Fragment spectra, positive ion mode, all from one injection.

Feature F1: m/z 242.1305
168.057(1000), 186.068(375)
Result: Likely threo-Dihydrobupropion, CC(NC(C)(C)C)C(O)c1cccc(Cl)c1 (C13H20ClNO, [M+H]+). Class: Benzene and substituted derivatives. RT = 207 s.
Annotated peaks: 186.068 C9H13ClNO+ from *NC(C)C(O)c1cccc(Cl)c1; 168.057 C9H11ClN+ (C4H10O lost)
Possible structures for C13H20ClNO [M+H]+ (probability): threo-Dihydrobupropion, CC(NC(C)(C)C)C(O)c1cccc(Cl)c1 0.78; none of these 0.22

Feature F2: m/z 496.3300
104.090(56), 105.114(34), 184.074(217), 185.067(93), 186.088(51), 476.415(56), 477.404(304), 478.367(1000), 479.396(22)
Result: Ion formula probably C24H49NO7P+. What was isolated is the M+2 isotope of that ion. RT = 397 s

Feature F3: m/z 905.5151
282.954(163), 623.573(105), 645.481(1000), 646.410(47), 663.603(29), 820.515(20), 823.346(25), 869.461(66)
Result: Likely the lipid PI 40:9 (C49H77O13P, [M+H]+). RT = 885 s.
Annotated peaks: 623.573 C43H75O2+

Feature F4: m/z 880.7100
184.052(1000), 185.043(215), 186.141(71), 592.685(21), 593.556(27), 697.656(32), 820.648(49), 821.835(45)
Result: Ion formula probably C52H99NO7P+. A better scan would help confirm this. RT = 1439 s

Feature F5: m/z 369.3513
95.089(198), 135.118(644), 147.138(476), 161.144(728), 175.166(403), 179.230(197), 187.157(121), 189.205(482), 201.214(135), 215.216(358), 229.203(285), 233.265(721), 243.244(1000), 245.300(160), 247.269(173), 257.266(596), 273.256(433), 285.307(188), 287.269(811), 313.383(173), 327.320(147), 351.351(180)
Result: Ion formula C27H45+; adduct and structure open. A better scan would help confirm this. Some main peaks are unassigned, so the spectrum may be mixed. RT = 2036 s

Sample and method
Instrument: LTQ Velos ETD
Method: LC-MS/MS lipidomics positive mode
Run type: pooled QC
Project: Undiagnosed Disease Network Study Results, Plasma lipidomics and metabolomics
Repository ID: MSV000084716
